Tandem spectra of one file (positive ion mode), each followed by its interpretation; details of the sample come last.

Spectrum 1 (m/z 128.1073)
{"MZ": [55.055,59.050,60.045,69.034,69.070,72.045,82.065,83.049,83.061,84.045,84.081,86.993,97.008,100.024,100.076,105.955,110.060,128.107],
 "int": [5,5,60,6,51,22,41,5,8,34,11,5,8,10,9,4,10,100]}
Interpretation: Tentative composition C7H14NO+. tR 0.5 min.
Assigned peaks: 55.055 C4H7+ (C3H7NO lost) | 59.050 C3H7O+ (C4H7N lost) | 60.045 C2H6NO+ (C5H8 lost) | 69.034 C4H5O+ (C3H9N lost) | 69.070 C5H9+ (C2H5NO lost) | 72.045 C3H6NO+ (C4H8 lost) | 82.065 C5H8N+ (C2H6O lost) | 83.049 C5H7O+ (C2H7N lost) | 84.045 C4H6NO+ (C3H8 lost) | 84.081 C5H10N+ (C2H4O lost) | 100.076 C5H10NO+ (C2H4 lost) | 128.107 precursor

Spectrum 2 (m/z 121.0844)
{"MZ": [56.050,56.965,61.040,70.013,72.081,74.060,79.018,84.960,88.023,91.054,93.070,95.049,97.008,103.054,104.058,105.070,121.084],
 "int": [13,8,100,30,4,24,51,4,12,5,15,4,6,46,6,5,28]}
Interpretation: Fragments with one fitting formula: 74.060 C3H8NO+. tR 0.6 min.

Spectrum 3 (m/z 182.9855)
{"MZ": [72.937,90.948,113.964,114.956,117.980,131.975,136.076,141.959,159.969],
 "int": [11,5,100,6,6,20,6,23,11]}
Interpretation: Reads as inorganic or metal-containing ion. tR 0.6 min.

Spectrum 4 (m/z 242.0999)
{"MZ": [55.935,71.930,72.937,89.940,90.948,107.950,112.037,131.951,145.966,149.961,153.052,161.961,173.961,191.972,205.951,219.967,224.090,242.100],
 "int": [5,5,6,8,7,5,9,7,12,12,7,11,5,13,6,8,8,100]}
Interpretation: Tentative composition C9H17NNaO5+. tR 0.6 min.

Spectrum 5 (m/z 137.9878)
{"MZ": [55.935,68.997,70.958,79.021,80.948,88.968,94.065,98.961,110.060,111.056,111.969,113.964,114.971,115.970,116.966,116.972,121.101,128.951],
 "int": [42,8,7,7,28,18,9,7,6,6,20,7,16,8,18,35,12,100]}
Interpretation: Reads as inorganic or metal-containing ion. tR 0.6 min.

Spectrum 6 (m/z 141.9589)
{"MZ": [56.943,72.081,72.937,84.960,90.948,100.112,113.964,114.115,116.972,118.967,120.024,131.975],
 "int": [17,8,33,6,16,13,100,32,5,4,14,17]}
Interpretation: Reads as inorganic or metal-containing ion. tR 0.6 min.

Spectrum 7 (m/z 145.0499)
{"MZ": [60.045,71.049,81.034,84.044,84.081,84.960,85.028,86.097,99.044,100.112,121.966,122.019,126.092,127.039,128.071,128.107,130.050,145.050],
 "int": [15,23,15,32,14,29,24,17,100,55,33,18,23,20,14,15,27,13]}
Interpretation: Mass differences fit H2O to 127.039, CH2O2 to 99.044, C2H4O2 to 85.028, C2H2O3 to 71.049. Fragments with one fitting formula: 127.039 C6H7O3+, 99.044 C5H7O2+, 85.028 C4H5O2+, 84.044 C4H6NO+, 81.034 C5H5O+, 71.049 C4H7O+. Often a marker: 84.044 (glutamate or glutamine fragment); isomers are possible. tR 0.6 min.

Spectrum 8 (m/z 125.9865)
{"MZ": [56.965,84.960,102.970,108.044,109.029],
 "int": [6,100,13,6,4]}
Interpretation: Likely calcium adduct ion: CaC3H4NO2+. tR 0.6 min.

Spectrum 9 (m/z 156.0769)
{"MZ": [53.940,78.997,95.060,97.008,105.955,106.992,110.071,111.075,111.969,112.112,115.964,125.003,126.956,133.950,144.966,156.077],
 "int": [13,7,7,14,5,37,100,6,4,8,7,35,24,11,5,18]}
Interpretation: [M+H]+ of C6H9N3O2: histidine, NC(Cc1c[nH]cn1)C(=O)O. Some main peaks are unassigned, so the spectrum may be mixed. tR 0.6 min.

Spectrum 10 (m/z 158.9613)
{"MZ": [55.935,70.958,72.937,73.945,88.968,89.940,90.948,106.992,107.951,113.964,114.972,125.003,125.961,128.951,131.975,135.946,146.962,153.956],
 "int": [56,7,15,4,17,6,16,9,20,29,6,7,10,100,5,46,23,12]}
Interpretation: Reads as inorganic or metal-containing ion. tR 0.6 min.

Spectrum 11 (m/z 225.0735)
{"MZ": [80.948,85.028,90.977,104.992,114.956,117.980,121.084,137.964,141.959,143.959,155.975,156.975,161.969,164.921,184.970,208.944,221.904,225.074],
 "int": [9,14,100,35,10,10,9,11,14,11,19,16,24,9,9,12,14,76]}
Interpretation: Composition C9H14NaO5+; not identified further. Another ion of the same compound would help confirm this. Some main peaks are unassigned, so the spectrum may be mixed. tR 0.6 min.

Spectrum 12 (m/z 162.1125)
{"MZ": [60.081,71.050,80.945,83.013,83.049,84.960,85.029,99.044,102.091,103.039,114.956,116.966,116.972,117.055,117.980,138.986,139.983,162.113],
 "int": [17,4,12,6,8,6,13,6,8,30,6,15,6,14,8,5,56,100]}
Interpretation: Composition C7H16NO3+; not identified further. tR 0.6 min.

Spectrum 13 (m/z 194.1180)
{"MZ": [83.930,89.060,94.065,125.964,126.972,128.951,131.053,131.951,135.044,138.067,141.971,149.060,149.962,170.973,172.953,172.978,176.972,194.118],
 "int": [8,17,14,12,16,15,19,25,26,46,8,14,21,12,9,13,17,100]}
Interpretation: Tentative composition C11H16NO2+. This scan alone may not settle the call. tR 0.6 min.

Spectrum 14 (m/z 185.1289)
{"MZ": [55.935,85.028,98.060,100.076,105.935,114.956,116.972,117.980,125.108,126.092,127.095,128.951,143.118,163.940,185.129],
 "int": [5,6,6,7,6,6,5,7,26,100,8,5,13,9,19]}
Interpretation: [M+H]+ of C9H16N2O2; best candidate, uncertain: N-[3-(2-oxopyrrolidin-1-yl)propyl]acetamide, CC(=O)NCCCN1CCCC1=O. tR 0.7 min.
Ranked candidates for C9H16N2O2 [M+H]+: N-[3-(2-oxopyrrolidin-1-yl)propyl]acetamide, CC(=O)NCCCN1CCCC1=O (0.50) | not listed (0.50)
Assigned peaks: 85.028 C4H5O2+ | 98.060 C5H8NO+ (C4H9NO lost) | 100.076 C5H10NO+ (C4H7NO lost) | 125.108 C7H13N2+ (C2H4O2 lost) | 126.092 C7H12NO+ (C2H5NO lost) | 143.118 C7H15N2O+ (C2H2O lost) | 185.129 precursor

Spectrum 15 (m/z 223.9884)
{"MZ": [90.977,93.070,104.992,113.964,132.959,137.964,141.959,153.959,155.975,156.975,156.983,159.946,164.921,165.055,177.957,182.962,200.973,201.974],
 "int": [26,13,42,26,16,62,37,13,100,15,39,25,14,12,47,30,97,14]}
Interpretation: Reads as inorganic or metal-containing ion. tR 0.7 min.

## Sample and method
Organism or sample type: Homo sapiens
MS platform: Q Exactive
Study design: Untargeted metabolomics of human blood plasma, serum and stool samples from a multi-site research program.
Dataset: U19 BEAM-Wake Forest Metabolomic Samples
Keywords: Serum, Plasma, Fecal
Accession: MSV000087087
